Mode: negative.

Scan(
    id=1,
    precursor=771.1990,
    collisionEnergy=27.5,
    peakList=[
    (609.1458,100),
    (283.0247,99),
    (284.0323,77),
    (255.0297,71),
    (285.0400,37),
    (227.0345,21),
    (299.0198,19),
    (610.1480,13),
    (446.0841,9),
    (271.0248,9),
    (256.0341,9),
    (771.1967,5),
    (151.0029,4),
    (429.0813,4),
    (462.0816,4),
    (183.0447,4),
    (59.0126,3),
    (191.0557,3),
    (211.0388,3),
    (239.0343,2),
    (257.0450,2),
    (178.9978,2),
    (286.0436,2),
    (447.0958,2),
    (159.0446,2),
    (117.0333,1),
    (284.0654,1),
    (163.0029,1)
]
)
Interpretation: [M-H]- of C33H40O21; a weak lead is O=c1c(OC2OC(CO)C(OC3OC(CO)C(O)C(O)C3O)C(O)C2O)c(-c2ccc(O)cc2)oc2cc(OC3OC(CO)C(O)C(O)C3O)cc(O)c12 or something close to it. Likely class: Flavonoids. Estimated probability 0.52.
Ranked candidates for C33H40O21 [M-H]-: Kaempferol 3-sophoroside-7-glucoside, O=c1c(OC2OC(CO)C(O)C(O)C2OC2OC(CO)C(O)C(O)C2O)c(-c2ccc(O)cc2)oc2cc(OC3OC(CO)C(O)C(O)C3O)cc(O)c12 0.20; O=c1c(OC2OC(CO)C(OC3OC(CO)C(O)C(O)C3O)C(O)C2O)c(-c2ccc(O)cc2)oc2cc(OC3OC(CO)C(O)C(O)C3O)cc(O)c12 0.11; Kaempferol 3,7,4'-O-triglucoside, O=c1c(OC2OC(CO)C(O)C(O)C2O)c(-c2ccc(OC3OC(CO)C(O)C(O)C3O)cc2)oc2cc(OC3OC(CO)C(O)C(O)C3O)cc(O)c12 0.05; Kaempferol 3-gentiobioside-7-glucoside, O=c1c(OC2OC(COC3OC(CO)C(O)C(O)C3O)C(O)C(O)C2O)c(-c2ccc(O)cc2)oc2cc(OC3OC(CO)C(O)C(O)C3O)cc(O)c12 0.04; not listed 0.60
Peak formulas, by exact mass: 227.0345 = C13H7O4-; 284.0323 = C15H8O6-•; 285.0400 = C15H9O6-; 609.1458 = C27H29O16- (loss of C6H10O5); 771.1967 = precursor

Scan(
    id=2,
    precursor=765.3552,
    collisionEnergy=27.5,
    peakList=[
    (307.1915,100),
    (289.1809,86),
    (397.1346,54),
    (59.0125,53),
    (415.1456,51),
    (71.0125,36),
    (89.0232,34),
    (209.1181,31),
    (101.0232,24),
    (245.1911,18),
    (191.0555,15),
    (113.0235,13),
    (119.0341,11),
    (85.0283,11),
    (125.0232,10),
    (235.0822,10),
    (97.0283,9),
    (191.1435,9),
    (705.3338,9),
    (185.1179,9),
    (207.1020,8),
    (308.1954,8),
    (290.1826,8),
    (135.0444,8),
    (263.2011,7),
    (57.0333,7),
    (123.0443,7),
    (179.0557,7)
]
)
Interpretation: Ion formula probably C35H57O18-. Estimated probability 0.63.
Peak formulas, by exact mass: 135.0444 = C8H7O2-; 179.0557 = C6H11O6-; 185.1179 = C10H17O3-; 191.0555 = C7H11O6-; 191.1435 = C13H19O-; 207.1020 = C12H15O3-; 209.1181 = C12H17O3-; 235.0822 = C9H15O7-; 245.1911 = C17H25O-; 263.2011 = C17H27O2-; 289.1809 = C18H25O3-; 307.1915 = C18H27O4-; 397.1346 = C15H25O12-; 415.1456 = C15H27O13-; 705.3338 = C33H53O16- (loss of C2H4O2)

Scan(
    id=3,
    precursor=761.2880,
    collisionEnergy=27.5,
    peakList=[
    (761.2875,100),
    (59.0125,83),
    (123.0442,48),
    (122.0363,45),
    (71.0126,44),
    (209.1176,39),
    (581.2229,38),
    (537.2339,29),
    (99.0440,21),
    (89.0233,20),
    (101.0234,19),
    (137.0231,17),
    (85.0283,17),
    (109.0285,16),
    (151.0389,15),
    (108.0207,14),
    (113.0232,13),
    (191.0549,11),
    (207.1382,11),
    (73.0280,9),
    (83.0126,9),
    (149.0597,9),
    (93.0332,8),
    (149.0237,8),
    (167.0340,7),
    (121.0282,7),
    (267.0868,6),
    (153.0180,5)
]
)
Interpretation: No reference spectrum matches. No confident formula. Low-mass fragments fit 122.0363 C5H4N3O-, 108.0207 C4H2N3O-.

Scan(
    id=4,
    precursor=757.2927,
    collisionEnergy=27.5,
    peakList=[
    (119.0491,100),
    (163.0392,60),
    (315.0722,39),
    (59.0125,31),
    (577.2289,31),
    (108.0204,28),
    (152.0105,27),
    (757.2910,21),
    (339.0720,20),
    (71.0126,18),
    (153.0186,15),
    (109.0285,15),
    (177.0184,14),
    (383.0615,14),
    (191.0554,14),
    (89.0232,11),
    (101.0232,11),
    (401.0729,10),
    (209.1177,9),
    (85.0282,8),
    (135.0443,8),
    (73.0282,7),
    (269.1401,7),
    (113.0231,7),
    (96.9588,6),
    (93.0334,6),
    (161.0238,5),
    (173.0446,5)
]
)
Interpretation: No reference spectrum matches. No confident formula. Losses from the precursor: C6H12O6 to 577.2289. Low-mass fragments fit 108.0204 C4H2N3O-.

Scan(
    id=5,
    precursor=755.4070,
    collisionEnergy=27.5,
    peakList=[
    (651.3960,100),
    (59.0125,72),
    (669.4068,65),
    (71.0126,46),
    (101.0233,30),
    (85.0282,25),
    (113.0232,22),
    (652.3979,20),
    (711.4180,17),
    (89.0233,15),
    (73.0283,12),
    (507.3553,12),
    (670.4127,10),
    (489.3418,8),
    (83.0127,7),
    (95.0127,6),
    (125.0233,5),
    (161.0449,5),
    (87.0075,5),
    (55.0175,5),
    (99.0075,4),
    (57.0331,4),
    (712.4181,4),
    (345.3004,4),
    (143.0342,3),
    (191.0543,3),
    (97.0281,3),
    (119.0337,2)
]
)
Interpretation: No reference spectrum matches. No confident formula. Losses from the precursor: CO2 to 711.4180, C3H2O3 to 669.4068.

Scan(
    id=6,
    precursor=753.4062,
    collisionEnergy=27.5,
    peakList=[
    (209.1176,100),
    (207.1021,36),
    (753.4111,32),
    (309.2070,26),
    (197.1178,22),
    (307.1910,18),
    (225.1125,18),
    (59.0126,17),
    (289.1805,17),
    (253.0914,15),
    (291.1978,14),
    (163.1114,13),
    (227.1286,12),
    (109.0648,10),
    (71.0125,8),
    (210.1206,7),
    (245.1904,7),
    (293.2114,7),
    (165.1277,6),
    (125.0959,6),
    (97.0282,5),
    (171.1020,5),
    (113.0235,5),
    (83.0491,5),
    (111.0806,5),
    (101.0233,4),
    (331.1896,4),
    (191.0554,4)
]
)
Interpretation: Ion C39H61O14-, likely [M-H]- of C39H62O14; structure open.

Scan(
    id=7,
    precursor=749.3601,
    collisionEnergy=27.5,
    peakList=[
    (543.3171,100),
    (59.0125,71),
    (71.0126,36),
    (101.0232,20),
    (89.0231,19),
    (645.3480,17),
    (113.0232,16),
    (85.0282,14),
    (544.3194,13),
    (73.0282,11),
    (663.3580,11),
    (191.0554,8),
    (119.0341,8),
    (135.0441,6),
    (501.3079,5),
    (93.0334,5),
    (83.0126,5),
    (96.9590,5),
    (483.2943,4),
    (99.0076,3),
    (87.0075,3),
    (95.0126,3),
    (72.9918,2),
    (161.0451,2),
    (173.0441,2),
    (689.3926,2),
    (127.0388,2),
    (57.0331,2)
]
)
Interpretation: Ion formula probably C35H57O17-. This spectrum alone may not be enough to confirm it.

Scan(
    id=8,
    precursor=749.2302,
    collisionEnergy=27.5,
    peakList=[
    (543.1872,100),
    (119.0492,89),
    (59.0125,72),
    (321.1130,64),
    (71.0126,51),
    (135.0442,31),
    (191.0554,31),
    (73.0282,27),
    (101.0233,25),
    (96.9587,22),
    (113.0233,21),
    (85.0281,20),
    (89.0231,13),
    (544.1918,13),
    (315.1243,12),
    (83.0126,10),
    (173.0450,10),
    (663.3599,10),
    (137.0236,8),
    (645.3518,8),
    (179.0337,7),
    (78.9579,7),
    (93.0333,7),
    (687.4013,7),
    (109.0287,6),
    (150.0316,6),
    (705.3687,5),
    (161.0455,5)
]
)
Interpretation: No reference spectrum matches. No confident formula. Low-mass fragments fit 161.0455 C6H9O5-, 150.0316 C6H4N3O2-.

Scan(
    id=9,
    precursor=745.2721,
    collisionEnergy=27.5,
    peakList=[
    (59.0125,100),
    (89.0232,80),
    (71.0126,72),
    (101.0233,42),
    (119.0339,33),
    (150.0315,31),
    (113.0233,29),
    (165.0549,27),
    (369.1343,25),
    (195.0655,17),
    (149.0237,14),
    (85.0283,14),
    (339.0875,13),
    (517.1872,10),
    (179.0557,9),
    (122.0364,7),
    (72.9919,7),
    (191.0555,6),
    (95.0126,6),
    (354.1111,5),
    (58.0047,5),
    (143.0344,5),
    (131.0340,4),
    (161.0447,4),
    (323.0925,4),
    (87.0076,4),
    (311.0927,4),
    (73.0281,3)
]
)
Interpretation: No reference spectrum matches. Candidate ion formulas, none certain: C38H41N4O12- 0.08. Low-mass fragments fit 150.0315 C6H4N3O2-, 122.0364 C5H4N3O-.

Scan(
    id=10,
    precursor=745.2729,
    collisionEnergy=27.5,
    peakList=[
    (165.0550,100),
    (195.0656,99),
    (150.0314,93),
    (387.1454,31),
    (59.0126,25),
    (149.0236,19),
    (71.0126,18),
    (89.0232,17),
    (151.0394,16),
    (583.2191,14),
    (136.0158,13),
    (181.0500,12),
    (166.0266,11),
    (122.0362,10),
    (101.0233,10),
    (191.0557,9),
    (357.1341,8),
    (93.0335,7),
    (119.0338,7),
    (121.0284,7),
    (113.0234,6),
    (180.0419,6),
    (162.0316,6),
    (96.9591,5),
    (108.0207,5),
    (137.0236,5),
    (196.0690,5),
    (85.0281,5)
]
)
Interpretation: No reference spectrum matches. No confident formula. Low-mass fragments fit 166.0266 C6H4N3O3-, 150.0314 C6H4N3O2-, 122.0362 C5H4N3O-, 108.0207 C4H2N3O-.

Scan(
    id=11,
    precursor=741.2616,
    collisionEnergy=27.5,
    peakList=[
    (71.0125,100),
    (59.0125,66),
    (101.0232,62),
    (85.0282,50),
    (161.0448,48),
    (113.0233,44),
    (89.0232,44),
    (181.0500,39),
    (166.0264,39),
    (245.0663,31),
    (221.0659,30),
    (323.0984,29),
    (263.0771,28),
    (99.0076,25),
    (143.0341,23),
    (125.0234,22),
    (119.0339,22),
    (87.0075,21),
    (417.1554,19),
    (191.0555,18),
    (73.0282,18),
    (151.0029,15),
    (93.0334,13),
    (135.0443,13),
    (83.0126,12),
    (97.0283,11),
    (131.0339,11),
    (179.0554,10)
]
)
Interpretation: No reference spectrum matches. No confident formula. Losses from the precursor: C12H20O10 to 417.1554. Low-mass fragments fit 166.0264 C6H4N3O3-.

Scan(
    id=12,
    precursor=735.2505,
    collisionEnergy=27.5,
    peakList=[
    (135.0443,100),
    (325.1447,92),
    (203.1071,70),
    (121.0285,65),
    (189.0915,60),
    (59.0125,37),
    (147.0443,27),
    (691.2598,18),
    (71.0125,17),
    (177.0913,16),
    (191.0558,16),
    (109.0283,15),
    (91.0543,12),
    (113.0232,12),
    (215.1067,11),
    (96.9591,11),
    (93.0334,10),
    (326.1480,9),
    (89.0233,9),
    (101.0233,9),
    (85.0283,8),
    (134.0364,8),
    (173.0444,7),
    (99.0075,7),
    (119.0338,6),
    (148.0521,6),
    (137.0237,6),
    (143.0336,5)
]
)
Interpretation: Ion C35H43O17-, likely [M-H]- of C35H44O17; structure open.

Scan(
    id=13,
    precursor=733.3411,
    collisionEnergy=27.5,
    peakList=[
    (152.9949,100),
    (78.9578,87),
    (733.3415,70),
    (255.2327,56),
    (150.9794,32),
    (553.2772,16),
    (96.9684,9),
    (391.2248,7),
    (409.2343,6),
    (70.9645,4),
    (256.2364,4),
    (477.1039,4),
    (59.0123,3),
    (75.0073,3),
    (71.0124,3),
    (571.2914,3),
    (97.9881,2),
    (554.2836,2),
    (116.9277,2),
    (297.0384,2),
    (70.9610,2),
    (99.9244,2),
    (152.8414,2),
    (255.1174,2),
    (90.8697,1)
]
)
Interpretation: Ion C31H58O17P-, likely [M-H]- of C31H59O17P; structure open.

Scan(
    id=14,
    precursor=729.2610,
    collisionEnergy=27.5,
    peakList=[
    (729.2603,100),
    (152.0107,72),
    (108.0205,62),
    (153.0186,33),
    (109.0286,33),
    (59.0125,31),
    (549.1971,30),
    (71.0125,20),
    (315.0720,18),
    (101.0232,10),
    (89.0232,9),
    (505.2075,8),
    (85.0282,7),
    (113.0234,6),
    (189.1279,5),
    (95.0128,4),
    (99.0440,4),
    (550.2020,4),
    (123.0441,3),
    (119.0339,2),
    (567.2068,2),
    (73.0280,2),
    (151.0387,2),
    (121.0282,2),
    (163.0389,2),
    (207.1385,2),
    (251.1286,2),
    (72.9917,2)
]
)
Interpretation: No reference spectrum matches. No confident formula. Losses from the precursor: C6H12O6 to 549.1971. Low-mass fragments fit 108.0205 C4H2N3O-.

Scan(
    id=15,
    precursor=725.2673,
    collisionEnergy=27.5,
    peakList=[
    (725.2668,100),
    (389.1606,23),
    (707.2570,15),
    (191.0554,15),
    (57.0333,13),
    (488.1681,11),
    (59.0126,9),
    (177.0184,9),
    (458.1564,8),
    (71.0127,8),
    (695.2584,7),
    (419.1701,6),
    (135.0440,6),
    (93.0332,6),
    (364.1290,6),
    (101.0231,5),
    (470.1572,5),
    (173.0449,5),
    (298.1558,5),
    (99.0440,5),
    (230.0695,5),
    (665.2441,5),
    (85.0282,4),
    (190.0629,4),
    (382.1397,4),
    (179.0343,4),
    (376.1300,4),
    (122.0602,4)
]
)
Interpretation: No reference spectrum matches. Candidate ion formulas, none certain: C35H41N4O13- 0.18. Losses from the precursor: H2O to 707.2570, CH2O to 695.2584.

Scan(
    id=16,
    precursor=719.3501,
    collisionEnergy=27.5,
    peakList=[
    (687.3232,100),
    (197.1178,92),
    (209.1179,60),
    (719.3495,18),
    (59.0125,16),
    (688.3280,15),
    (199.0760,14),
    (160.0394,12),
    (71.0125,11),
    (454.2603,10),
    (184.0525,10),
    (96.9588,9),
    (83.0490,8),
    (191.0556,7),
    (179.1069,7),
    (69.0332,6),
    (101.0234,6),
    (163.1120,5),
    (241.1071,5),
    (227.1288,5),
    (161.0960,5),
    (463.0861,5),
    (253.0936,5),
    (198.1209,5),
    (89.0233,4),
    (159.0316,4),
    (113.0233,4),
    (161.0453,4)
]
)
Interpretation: Ion formula probably C34H55O16-. Estimated probability 0.59.
Peak formulas, by exact mass: 184.0525 = C12H8O2-•; 191.0556 = C7H11O6-; 197.1178 = C11H17O3-; 199.0760 = C13H11O2-; 209.1179 = C12H17O3-; 227.1288 = C12H19O4-; 253.0936 = C9H17O8-; 687.3232 = C33H51O15- (loss of CH4O); 719.3495 = precursor

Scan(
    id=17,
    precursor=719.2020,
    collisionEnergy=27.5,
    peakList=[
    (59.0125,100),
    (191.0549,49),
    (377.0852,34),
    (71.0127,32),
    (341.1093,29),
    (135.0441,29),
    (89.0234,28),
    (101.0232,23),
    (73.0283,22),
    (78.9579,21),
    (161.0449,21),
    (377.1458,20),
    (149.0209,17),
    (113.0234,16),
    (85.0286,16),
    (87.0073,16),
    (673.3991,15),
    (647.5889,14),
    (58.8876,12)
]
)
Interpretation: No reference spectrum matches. Candidate ion formulas, none certain: C24H40N4O19P- 0.44.

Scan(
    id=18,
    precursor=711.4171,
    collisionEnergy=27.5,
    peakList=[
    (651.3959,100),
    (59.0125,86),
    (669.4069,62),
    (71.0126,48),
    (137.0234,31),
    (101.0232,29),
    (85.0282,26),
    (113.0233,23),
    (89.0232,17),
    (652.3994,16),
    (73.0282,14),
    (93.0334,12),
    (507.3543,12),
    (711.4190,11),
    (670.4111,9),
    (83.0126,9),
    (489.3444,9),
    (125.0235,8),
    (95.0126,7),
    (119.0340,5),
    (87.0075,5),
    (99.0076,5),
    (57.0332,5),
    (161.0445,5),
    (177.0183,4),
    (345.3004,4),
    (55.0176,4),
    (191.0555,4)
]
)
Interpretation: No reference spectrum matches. No confident formula. Losses from the precursor: C2H2O to 669.4069, C2H4O2 to 651.3959.

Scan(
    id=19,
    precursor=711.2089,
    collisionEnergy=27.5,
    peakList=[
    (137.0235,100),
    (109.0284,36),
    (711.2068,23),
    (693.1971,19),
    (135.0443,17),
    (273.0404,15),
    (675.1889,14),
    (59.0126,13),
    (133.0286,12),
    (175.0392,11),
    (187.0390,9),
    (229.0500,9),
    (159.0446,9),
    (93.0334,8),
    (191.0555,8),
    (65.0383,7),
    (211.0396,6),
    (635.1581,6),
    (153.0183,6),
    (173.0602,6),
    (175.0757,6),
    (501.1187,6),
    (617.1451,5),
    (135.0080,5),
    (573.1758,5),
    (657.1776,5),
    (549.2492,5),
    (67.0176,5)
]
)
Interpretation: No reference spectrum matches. Candidate ion formulas, none certain: C31H37ClFN4O12- 0.58; C30H37FN4O13P- 0.41. If C31H37ClFN4O12-: assigned ions: 693.1971 C31H35ClFN4O11-, 675.1889 C31H33ClFN4O10-, 657.1776 C31H31ClFN4O9-, 635.1581 C28H29ClFN4O10-, 191.0555 C7H11O6-, 175.0757 C6H12ClN4-, 175.0392 C5H8ClN4O-. Losses from the precursor: 2 H2O to 675.1889.

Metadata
Species named by the depositors: Morus alba
Acquired on: Q Exactive
Data set: Reference metabolome of Morus alba, several tissues, redundant spectra removed
